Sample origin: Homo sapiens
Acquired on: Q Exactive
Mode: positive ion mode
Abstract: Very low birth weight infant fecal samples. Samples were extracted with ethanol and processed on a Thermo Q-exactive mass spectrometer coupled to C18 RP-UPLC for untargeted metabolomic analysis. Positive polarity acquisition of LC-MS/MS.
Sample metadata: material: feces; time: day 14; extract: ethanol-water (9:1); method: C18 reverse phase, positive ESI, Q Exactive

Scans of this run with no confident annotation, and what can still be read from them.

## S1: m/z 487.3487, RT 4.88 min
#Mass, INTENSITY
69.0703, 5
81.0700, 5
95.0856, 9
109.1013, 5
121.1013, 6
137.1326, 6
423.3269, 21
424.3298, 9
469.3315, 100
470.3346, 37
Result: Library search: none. Formula: undetermined. By mass alone: 137.1326 C10H17+, 121.1013 C9H13+, 95.0856 C7H11+, 81.0700 C6H9+.

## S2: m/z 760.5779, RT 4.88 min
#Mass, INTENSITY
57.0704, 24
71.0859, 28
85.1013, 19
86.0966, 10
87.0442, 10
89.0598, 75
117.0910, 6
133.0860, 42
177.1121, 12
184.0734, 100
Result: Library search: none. Formula: undetermined. By mass alone: 89.0598 C4H9O2+, 87.0442 C4H7O2+, 86.0966 C5H12N+, 85.1013 C6H13+, 71.0859 C5H11+, 57.0704 C4H9+. Possible markers: 89.0598 (polyethylene glycol unit).

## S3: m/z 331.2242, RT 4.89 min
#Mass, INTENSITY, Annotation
58.0657, 2, 
91.0544, 8, C7H7+
105.0336, 6, C7H5O+
124.0871, 3, 
149.0598, 100, C9H9O2+
165.1136, 3, 
207.1240, 4, 
240.2690, 3, 
331.2241, 97, precursor
Result: Ion formula probably C19H32NaO3+. This ion alone may not settle the call. Confidence 0.64.

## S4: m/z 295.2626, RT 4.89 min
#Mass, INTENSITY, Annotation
67.0546, 40, C5H7+
69.0702, 100, C5H9+
81.0701, 80, C6H9+
83.0857, 82, C6H11+
95.0856, 83, C7H11+
97.1013, 81, C7H13+
109.1013, 50, C8H13+
121.1012, 46, C9H13+
245.2264, 80, C18H29+
263.2367, 68, C18H31O+
Result: A weak lead: FA 18:1;O methyl ester, C19H36O3, [M+H-H2O]+. Confidence 0.66.

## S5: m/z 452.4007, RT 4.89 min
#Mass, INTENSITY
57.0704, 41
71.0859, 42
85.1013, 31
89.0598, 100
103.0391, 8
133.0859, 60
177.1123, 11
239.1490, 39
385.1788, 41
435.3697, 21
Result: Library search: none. Formula: undetermined. By mass alone: 103.0391 C4H7O3+, 89.0598 C4H9O2+, 85.1013 C6H13+, 71.0859 C5H11+, 57.0704 C4H9+. Possible markers: 89.0598 (polyethylene glycol unit).

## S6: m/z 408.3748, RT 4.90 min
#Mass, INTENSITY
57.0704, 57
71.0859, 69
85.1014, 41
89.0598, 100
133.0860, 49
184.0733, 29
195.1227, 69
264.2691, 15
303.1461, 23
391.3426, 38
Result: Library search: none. Formula: undetermined. By mass alone: 89.0598 C4H9O2+, 85.1014 C6H13+, 71.0859 C5H11+, 57.0704 C4H9+. Possible markers: 89.0598 (polyethylene glycol unit).

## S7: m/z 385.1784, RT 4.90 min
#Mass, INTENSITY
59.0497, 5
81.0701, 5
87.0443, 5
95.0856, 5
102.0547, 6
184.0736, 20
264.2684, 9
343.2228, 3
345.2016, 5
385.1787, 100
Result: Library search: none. Formula: undetermined. By mass alone: 102.0547 C4H8NO2+, 95.0856 C7H11+, 87.0443 C4H7O2+, 81.0701 C6H9+, 59.0497 C3H7O+.

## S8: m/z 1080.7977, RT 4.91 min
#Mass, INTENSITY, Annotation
57.0341, 10, C3H5O+
59.0496, 100, C3H7O+
87.0441, 3, 
91.0543, 3, 
99.0805, 4, 
101.0956, 2, 
115.0755, 7, C6H11O2+
117.0910, 36, C6H13O2+
175.1334, 15, C9H19O3+
447.3460, 7, C28H47O4+
Result: [M+NH4]+ of C54H110O19; best candidate, uncertain: CC(O)COC(C)COC(C)COC(C)COC(C)COC(C)COC(C)COC(C)COC(C)COC(C)COC(C)COC(C)COC(C)COC(C)COC(C)COC(C)COC(C)COC(C)CO. Class: Organooxygen compounds. Confidence 0.56.
Possible structures for C54H110O19 [M+NH4]+ (probability): CC(O)COC(C)COC(C)COC(C)COC(C)COC(C)COC(C)COC(C)COC(C)COC(C)COC(C)COC(C)COC(C)COC(C)COC(C)COC(C)COC(C)COC(C)CO (0.56) | something else (0.44)

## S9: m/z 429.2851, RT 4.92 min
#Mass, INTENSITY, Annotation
71.0495, 49, C4H7O+
125.0962, 24, C8H13O+
151.0755, 23, C9H11O2+
179.0704, 39, C10H11O3+
197.0809, 33, C10H13O4+
207.0655, 9, C11H11O4+
225.0761, 100, C11H13O5+
226.0793, 12, 
243.0864, 9, C11H15O6+
253.1434, 7, C14H21O4+
Result: C23H41O7+; most likely C23H40O7 as [M+H]+. No structure assigned. Confidence 0.89.

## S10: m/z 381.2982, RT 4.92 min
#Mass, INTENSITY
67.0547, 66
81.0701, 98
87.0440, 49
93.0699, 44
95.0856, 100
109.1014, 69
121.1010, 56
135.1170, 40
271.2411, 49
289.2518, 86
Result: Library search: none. Formula: undetermined. By mass alone: 135.1170 C10H15+, 121.1010 C9H13+, 109.1014 C8H13+, 95.0856 C7H11+, 93.0699 C7H9+, 87.0440 C4H7O2+, 81.0701 C6H9+, 67.0547 C5H7+.

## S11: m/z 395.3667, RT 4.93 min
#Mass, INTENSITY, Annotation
57.0704, 38, C4H9+
71.0859, 41, C5H11+
81.0701, 43, C6H9+
85.1013, 28, C6H13+
89.0598, 100, 
133.0859, 44, 
145.1012, 42, C11H13+
159.1170, 39, C12H15+
195.1227, 60, 
395.3674, 55, precursor
Result: Ion formula probably C29H47+. Confidence 0.57.

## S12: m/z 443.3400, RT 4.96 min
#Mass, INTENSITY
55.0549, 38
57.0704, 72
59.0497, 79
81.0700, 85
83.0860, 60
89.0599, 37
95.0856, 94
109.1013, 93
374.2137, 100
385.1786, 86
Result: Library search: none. Formula: undetermined. By mass alone: 109.1013 C8H13+, 95.0856 C7H11+, 89.0599 C4H9O2+, 83.0860 C6H11+, 81.0700 C6H9+, 59.0497 C3H7O+, 57.0704 C4H9+, 55.0549 C4H7+. Possible markers: 89.0599 (polyethylene glycol unit).

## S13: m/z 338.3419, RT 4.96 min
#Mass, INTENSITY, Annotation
57.0704, 63, C4H9+
69.0702, 73, C5H9+
71.0859, 43, C5H11+
81.0702, 49, C6H9+
83.0856, 81, C6H11+
95.0857, 52, C7H11+
97.1011, 57, C7H13+
109.1013, 45, C8H13+
111.1168, 36, C8H15+
338.3419, 100, precursor
Result: C22H44NO+; most likely C22H43NO as [M+H]+. No structure assigned. Confidence 0.93.

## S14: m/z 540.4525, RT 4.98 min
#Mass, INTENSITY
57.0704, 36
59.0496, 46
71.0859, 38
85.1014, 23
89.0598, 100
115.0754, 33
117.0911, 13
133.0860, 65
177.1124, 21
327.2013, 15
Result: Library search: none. Formula: undetermined. By mass alone: 89.0598 C4H9O2+, 85.1014 C6H13+, 71.0859 C5H11+, 59.0496 C3H7O+, 57.0704 C4H9+. Possible markers: 89.0598 (polyethylene glycol unit).

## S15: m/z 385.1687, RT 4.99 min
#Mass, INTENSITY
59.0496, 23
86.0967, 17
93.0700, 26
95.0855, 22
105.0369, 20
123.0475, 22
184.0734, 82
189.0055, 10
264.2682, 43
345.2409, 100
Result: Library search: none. Formula: undetermined. By mass alone: 95.0855 C7H11+, 93.0700 C7H9+, 86.0967 C5H12N+, 59.0496 C3H7O+.

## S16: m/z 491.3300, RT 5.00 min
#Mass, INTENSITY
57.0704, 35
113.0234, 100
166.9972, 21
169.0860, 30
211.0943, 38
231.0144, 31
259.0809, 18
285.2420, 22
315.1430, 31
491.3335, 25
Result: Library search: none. Formula: undetermined. By mass alone: 113.0234 C5H5O3+, 57.0704 C4H9+.

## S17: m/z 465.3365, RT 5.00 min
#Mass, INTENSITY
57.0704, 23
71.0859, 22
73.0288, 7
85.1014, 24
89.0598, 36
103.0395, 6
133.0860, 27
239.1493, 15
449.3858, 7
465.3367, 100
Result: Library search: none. Formula: undetermined. By mass alone: 103.0395 C4H7O3+, 89.0598 C4H9O2+, 85.1014 C6H13+, 73.0288 C3H5O2+, 71.0859 C5H11+, 57.0704 C4H9+. Possible markers: 89.0598 (polyethylene glycol unit).

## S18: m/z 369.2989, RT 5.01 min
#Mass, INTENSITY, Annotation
71.0859, 7, C5H11+
81.0701, 7, C6H9+
95.0855, 6, C7H11+
109.1012, 5, C8H13+
124.0867, 4, 
179.1430, 10, C12H19O+
231.1432, 4, 
277.2163, 6, 
350.2577, 12, 
369.2979, 100, precursor
Result: C22H41O4+; most likely C22H40O4 as [M+H]+. No structure assigned. This scan alone may not settle the call. Confidence 0.70.

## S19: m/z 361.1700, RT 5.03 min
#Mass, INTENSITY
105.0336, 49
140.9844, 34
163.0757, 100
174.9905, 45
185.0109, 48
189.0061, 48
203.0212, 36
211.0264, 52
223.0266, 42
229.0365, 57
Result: Reads as metal adduct ion. Confidence 0.66.

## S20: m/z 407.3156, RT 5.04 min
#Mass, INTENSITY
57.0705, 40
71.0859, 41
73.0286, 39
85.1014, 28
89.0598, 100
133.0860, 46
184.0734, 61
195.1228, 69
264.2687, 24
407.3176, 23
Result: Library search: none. Formula: undetermined. By mass alone: 89.0598 C4H9O2+, 85.1014 C6H13+, 73.0286 C3H5O2+, 71.0859 C5H11+, 57.0705 C4H9+. Possible markers: 89.0598 (polyethylene glycol unit).

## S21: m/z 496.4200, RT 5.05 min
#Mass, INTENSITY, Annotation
57.0705, 16, C4H9+
71.0859, 20, C5H11+
85.1014, 13, C6H13+
89.0598, 100, 
133.0860, 50, 
177.1119, 15, 
283.1751, 30, C12H27O7+
365.1943, 16, 
393.1902, 6, 
479.3940, 6, C26H55O7+
Result: Tentatively 3,6,9,12,15,18-Hexaoxadotriacontan-1-ol, CCCCCCCCCCCCCCOCCOCCOCCOCCOCCOCCO or a related isomer (C26H54O7, [M+NH4]+). Class: Organooxygen compounds. Confidence 0.57.
Possible structures for C26H54O7 [M+NH4]+ (probability): 3,6,9,12,15,18-Hexaoxadotriacontan-1-ol, CCCCCCCCCCCCCCOCCOCCOCCOCCOCCOCCO (0.57) | something else (0.43)

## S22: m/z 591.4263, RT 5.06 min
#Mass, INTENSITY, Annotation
69.0702, 2, 
81.0701, 17, C6H9+
85.0286, 3, 
95.0856, 4, 
107.0493, 3, 
109.1013, 2, 
157.1013, 3, 
411.3625, 100, C29H47O+
412.3659, 29, 
429.3731, 6, C29H49O2+
Result: Tentatively CCC(CCC(C)C1CCC2C3C(=O)C=C4CC(OC5OC(CO)C(O)C(O)C5O)CCC4(C)C3CCC12C)C(C)C or a related isomer (C35H58O7, [M+H]+). Class: Steroids and steroid derivatives. Confidence 0.67.
Possible structures for C35H58O7 [M+H]+ (probability): CCC(CCC(C)C1CCC2C3C(=O)C=C4CC(OC5OC(CO)C(O)C(O)C5O)CCC4(C)C3CCC12C)C(C)C (0.67) | something else (0.33)

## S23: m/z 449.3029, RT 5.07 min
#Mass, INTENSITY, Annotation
57.0704, 12, C4H9+
71.0860, 13, C5H11+
81.0702, 10, C6H9+
89.0598, 10, 
95.0856, 12, C7H11+
109.1011, 11, C8H13+
184.9518, 10, 
341.3056, 12, C21H41O3+
362.2565, 19, 
449.3018, 100, precursor
Result: A weak lead: LPA 20:0, C23H47O7P, [M+H-H2O]+. Confidence 0.58.

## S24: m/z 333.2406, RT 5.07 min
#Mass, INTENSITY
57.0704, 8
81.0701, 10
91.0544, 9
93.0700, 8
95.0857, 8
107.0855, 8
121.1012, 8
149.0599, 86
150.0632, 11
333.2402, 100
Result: Composition C19H34NaO3+; not identified further. This ion alone may not settle the call.

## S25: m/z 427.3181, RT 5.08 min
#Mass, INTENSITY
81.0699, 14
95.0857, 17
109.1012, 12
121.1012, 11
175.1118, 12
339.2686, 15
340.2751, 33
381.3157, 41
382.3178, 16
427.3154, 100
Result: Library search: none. Formula: undetermined. By mass alone: 121.1012 C9H13+, 109.1012 C8H13+, 95.0857 C7H11+, 81.0699 C6H9+.

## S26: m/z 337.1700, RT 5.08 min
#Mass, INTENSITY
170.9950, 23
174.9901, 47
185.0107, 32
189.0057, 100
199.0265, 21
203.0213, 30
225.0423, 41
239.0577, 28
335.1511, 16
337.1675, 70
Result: Probably not a sample metabolite as such: nickel adduct ion, NiC15H35O2S+. Confidence 0.66.

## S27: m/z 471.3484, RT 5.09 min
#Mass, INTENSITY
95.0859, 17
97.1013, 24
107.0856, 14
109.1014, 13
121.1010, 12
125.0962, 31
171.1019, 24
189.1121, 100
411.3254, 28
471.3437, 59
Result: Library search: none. Tentative formulas, best first: C30H47O4+, score 0.86. Assuming C30H47O4+: fragment formulas: 411.3254 C28H43O2+, 189.1121 C9H17O4+, 171.1019 C9H15O3+, 125.0962 C8H13O+, 121.1010 C9H13+, 109.1014 C8H13+, 107.0856 C8H11+, 97.1013 C7H13+, 95.0859 C7H11+.

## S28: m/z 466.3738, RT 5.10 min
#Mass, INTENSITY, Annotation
57.0704, 48, C4H9+
71.0859, 47, C5H11+
73.0286, 52, C3H5O2+
85.1013, 32, C6H13+
89.0598, 100, 
133.0860, 66, 
177.1122, 6, 
239.1490, 72, C10H23O6+
421.3534, 16, C23H49O6+
422.3555, 6, 
Result: C24H52NO7+; most likely C24H48O7 as [M+NH4]+. No structure assigned. This scan alone may not settle the call. Confidence 0.92.
Possible structures for C24H48O7 [M+NH4]+ (probability): CCCCCCCCCCCCCC(=O)OCCOCCOCCOCCOCCO (0.31) | something else (0.69)

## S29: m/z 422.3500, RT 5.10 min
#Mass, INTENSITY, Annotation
57.0704, 67, C4H9+
71.0859, 65, C5H11+
73.0287, 84, C3H5O2+
85.1012, 46, C6H13+
89.0598, 100, 
133.0861, 51, 
155.0105, 40, 
171.1380, 29, C10H19O2+
180.9900, 60, 
195.1229, 97, C8H19O5+
Result: C22H48NO6+; most likely C22H44O6 as [M+NH4]+. No structure assigned. Class: Carboxylic acids and derivatives. Confidence 0.90.
Possible structures for C22H44O6 [M+NH4]+ (probability): CCCCCCCCCCCCCOCCOCCOCCOCCOC=O (in silico) (0.20) | something else (0.80)

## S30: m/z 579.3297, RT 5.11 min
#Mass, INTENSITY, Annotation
152.9948, 18, C3H6O5P+
162.9791, 19, C4H4O5P+
180.9897, 96, C4H6O6P+
216.9898, 10, C7H6O6P+
219.0054, 16, C7H8O6P+
235.0002, 53, C7H8O7P+
237.0522, 15, C8H14O6P+
244.9844, 20, C8H6O7P+
262.9949, 100, C8H8O8P+
319.0574, 19, 
Result: Ion formula probably C28H52O10P+. Confidence 0.67.
